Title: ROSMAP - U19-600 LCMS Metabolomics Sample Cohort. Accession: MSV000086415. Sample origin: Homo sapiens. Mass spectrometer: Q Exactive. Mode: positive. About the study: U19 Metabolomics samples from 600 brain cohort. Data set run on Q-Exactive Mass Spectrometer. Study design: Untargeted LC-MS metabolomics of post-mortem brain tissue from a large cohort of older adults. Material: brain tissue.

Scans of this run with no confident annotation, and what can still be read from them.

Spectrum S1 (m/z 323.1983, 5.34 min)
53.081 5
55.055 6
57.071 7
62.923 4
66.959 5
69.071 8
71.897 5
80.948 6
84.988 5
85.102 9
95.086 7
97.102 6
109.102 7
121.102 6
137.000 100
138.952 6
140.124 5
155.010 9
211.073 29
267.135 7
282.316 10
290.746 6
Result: Tentative composition C15H32O5P+. Estimated probability 0.74.
Possible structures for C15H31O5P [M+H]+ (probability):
butyl 3-dibutoxyphosphorylpropanoate, CCCCOC(=O)CCP(=O)(OCCCC)OCCCC: 34%
butyl 2-dibutoxyphosphorylpropanoate, CCCCOC(=O)C(C)P(=O)(OCCCC)OCCCC: 11%
other: 55%
Fragment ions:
55.055 = C4H7+
57.071 = C4H9+
69.071 = C5H9+
85.102 = C6H13+
95.086 = C7H11+
97.102 = C7H13+
109.102 = C8H13+
121.102 = C9H13+
137.000 = C3H6O4P+
155.010 = C3H8O5P+
211.073 = C7H16O5P+

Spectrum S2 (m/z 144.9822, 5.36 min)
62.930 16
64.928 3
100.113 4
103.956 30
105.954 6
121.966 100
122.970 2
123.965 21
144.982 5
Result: Reads as inorganic or metal-containing ion. Estimated probability 0.80.

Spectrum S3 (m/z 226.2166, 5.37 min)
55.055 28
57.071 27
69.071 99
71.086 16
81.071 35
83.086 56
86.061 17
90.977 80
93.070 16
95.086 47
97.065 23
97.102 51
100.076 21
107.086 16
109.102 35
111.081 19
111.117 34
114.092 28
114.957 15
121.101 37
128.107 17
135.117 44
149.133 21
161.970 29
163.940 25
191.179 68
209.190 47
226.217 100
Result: A weak lead: FA 14:1 amide, C14H27NO, [M+H]+. Estimated probability 0.59.
Fragment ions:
55.055 = C4H7+
57.071 = C4H9+
69.071 = C5H9+
71.086 = C5H11+
81.071 = C6H9+
83.086 = C6H11+
86.061 = C4H8NO+
93.070 = C7H9+
95.086 = C7H11+
97.065 = C6H9O+
97.102 = C7H13+
100.076 = C5H10NO+
107.086 = C8H11+
109.102 = C8H13+
111.081 = C7H11O+
111.117 = C8H15+
114.092 = C6H12NO+
121.101 = C9H13+
128.107 = C7H14NO+
149.133 = C11H17+
191.179 = C14H23+
209.190 = C14H25O+
226.217 = C14H28NO+ precursor

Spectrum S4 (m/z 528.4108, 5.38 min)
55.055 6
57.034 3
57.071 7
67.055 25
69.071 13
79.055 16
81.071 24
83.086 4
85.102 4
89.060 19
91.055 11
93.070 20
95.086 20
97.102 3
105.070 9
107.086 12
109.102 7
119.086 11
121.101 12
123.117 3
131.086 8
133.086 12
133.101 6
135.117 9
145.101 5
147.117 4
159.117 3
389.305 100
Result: Tentative composition C26H58NO9+. This scan alone may not settle the call. Estimated probability 0.85.
Fragment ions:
55.055 = C4H7+
57.071 = C4H9+
67.055 = C5H7+
69.071 = C5H9+
79.055 = C6H7+
81.071 = C6H9+
85.102 = C6H13+
89.060 = C4H9O2+
91.055 = C7H7+
93.070 = C7H9+
95.086 = C7H11+
105.070 = C8H9+
107.086 = C8H11+
109.102 = C8H13+
119.086 = C9H11+
121.101 = C9H13+
131.086 = C10H11+
133.086 = C6H13O3+
133.101 = C10H13+
135.117 = C10H15+
145.101 = C11H13+

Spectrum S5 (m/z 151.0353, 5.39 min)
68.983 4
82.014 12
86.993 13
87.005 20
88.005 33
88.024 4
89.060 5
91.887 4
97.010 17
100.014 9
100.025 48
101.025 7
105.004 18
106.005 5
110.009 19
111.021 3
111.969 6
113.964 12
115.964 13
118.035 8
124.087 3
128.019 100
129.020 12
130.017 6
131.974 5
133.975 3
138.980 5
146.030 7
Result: Reads as magnesium adduct ion (MgC5H7N2O2+). This scan alone may not settle the call. Estimated probability 0.77.

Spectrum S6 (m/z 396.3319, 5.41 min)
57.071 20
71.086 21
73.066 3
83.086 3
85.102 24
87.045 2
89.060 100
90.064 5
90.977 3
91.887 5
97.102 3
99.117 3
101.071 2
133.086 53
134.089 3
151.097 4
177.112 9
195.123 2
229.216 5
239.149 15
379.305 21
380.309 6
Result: Tentatively 2-[2-[2-[2-(2-decoxyethoxy)ethoxy]ethoxy]ethoxy]ethanol, CCCCCCCCCCOCCOCCOCCOCCOCCO or a related isomer (C20H42O6, [M+NH4]+). Likely class: Organooxygen compounds. Estimated probability 0.53.
Possible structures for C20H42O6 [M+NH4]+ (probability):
2-[2-[2-[2-(2-decoxyethoxy)ethoxy]ethoxy]ethoxy]ethanol, CCCCCCCCCCOCCOCCOCCOCCOCCO: 53%
CCCCC(C)CCCCOCCOCCOCCOCCOCCO: 6%
CCCCCCC(C)CCOCCOCCOCCOCCOCCO: 5%
CC(C)CCCCCCCOCCOCCOCCOCCOCCO: 4%
CCCCCC(C)CCCOCCOCCOCCOCCOCCO: 4%
other: 28%
Fragment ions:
57.071 = C4H9+
71.086 = C5H11+
85.102 = C6H13+
89.060 = C4H9O2+
133.086 = C6H13O3+
151.097 = C6H15O4+
177.112 = C8H17O4+
239.149 = C10H23O6+

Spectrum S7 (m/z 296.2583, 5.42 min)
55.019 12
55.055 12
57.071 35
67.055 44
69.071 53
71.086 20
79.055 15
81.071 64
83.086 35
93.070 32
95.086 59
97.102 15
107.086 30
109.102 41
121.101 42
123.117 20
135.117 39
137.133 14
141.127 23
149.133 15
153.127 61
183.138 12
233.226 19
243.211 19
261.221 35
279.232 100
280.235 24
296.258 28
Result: A weak lead: FA 18:2;O amide, C18H33NO2, [M+H]+. Estimated probability 0.53.
Fragment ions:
55.019 = C3H3O+
55.055 = C4H7+
57.071 = C4H9+
67.055 = C5H7+
69.071 = C5H9+
71.086 = C5H11+
79.055 = C6H7+
81.071 = C6H9+
83.086 = C6H11+
93.070 = C7H9+
95.086 = C7H11+
97.102 = C7H13+
107.086 = C8H11+
109.102 = C8H13+
121.101 = C9H13+
123.117 = C9H15+
135.117 = C10H15+
137.133 = C10H17+
141.127 = C9H17O+
149.133 = C11H17+
153.127 = C10H17O+
183.138 = C11H19O2+
233.226 = C17H29+
243.211 = C18H27+
261.221 = C18H29O+
279.232 = C18H31O2+
296.258 = C18H34NO2+ precursor

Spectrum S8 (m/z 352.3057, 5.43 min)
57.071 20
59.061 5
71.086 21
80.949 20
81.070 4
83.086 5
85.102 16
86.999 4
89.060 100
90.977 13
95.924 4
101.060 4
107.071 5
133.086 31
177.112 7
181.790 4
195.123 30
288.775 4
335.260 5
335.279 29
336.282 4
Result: Tentatively 2-[2-[2-(2-decoxyethoxy)ethoxy]ethoxy]ethanol, CCCCCCCCCCOCCOCCOCCOCCO or a related isomer (C18H38O5, [M+NH4]+). Estimated probability 0.61.
Possible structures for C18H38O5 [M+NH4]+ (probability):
2-[2-[2-(2-decoxyethoxy)ethoxy]ethoxy]ethanol, CCCCCCCCCCOCCOCCOCCOCCO: 61%
2-[2-[2-[2-(8-methylnonoxy)ethoxy]ethoxy]ethoxy]ethanol, CC(C)CCCCCCCOCCOCCOCCOCCO: 7%
other: 32%
Fragment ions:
57.071 = C4H9+
71.086 = C5H11+
83.086 = C6H11+
85.102 = C6H13+
101.060 = C5H9O2+
107.071 = C4H11O3+
195.123 = C8H19O5+
